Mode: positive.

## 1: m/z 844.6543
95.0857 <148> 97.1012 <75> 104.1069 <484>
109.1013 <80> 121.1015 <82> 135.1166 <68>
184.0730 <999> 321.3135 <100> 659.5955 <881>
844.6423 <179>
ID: Low-mass fragments fit 135.1166 C10H15+, 121.1015 C9H13+, 109.1013 C8H13+, 104.1069 C5H14NO+, 97.1012 C7H13+, 95.0857 C7H11+. Commonly read as 104.1069 (choline), though other structures fit. Retention time: 3471 s.

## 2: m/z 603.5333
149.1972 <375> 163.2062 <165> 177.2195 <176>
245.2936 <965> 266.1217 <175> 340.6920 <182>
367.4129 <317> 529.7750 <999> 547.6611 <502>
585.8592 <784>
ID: The ion is C39H71O4+. A better scan would help confirm this. Retention time: 3478 s.

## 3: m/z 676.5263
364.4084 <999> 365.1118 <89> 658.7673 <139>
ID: Ion formula probably C37H75NO7P+. Retention time: 3479 s.

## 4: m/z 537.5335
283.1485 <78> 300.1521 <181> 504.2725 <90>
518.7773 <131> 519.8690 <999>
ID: The ion is C34H69N2O2+. A better scan would help confirm this. Some main peaks are unassigned, so the spectrum may be mixed. Retention time: 3482 s.

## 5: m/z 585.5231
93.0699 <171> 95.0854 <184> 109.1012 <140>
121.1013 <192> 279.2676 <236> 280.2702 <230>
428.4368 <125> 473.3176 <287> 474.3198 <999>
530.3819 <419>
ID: Low-mass fragments fit 121.1013 C9H13+, 109.1012 C8H13+, 95.0854 C7H11+, 93.0699 C7H9+. Retention time: 3488 s.

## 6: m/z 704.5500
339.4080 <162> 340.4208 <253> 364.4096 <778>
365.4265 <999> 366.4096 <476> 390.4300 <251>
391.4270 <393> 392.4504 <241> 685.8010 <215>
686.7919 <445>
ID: Ion formula probably C39H77NO7P+. What was isolated is the M+2 isotope of that ion. Retention time: 3493 s.

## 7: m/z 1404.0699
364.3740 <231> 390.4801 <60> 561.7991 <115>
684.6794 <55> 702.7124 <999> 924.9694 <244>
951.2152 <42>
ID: Ion formula probably C78H153N2O14P2+. Another ion of the same compound would help confirm this. Some main peaks are unassigned, so the spectrum may be mixed. Retention time: 3496 s.

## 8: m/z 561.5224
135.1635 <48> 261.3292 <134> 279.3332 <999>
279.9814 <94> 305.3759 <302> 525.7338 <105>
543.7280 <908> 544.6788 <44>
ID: Ion formula probably C37H69O3+. A better scan would help confirm this. Some main peaks are unassigned, so the spectrum may be mixed. Retention time: 3496 s.

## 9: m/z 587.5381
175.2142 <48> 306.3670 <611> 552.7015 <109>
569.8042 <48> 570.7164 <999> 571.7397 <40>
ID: Ion formula probably C39H71O3+. A better scan would help confirm this. Some main peaks are unassigned, so the spectrum may be mixed. Retention time: 3517 s.

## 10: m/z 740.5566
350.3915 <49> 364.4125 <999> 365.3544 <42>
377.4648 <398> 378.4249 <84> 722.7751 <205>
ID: Ion formula probably C42H79NO7P+. Some main peaks are unassigned, so the spectrum may be mixed. Retention time: 3522 s.

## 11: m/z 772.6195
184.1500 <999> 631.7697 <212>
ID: Ion formula probably C44H87NO7P+. Some main peaks are unassigned, so the spectrum may be mixed. Retention time: 3525 s.

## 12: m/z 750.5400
120.9661 <264> 164.0082 <701>(C2H8NNaO4P+) 184.0732 <386>
185.0767 <143> 186.0775 <138> 441.2370 <137>
587.5388 <259> 609.5214 <250>(C39H70NaO3+) 707.4985 <999>(C39H73NaO7P+ loss of C2H5N)
750.5394 <360>(precursor)
ID: Ion formula probably C41H78NNaO7P+. A better scan would help confirm this. Retention time: 3528 s.

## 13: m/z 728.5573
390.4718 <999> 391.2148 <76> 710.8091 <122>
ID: Ion formula probably C41H79NO7P+. Some main peaks are unassigned, so the spectrum may be mixed. Retention time: 3530 s.

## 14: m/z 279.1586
149.0232 <999>(C8H5O3+)
ID: Tentatively Dibutyl phthalate, CCCCOC(=O)c1ccccc1C(=O)OCCCC or a related isomer (C16H22O4, [M+H]+). Retention time: 3532 s.
Candidates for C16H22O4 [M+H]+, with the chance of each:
- 0.65 Dibutyl phthalate, CCCCOC(=O)c1ccccc1C(=O)OCCCC
- 0.08 Diisobutyl phthalate, CC(C)COC(=O)c1ccccc1C(=O)OCC(C)C
- 0.27 other

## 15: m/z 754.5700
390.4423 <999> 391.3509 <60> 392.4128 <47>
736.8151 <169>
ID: The ion is C43H81NO7P+. A better scan would help confirm this. Some main peaks are unassigned, so the spectrum may be mixed. Retention time: 3545 s.

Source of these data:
Organism: Homo sapiens
MS platform: LTQ Orbitrap Velos
Sample metadata: material: primary human airway epithelial cells; method: lipidomics LC-MS/MS positive mode, HSS T3 column, LTQ Orbitrap Velos; treatment: mock infection; time: 48 h
Study: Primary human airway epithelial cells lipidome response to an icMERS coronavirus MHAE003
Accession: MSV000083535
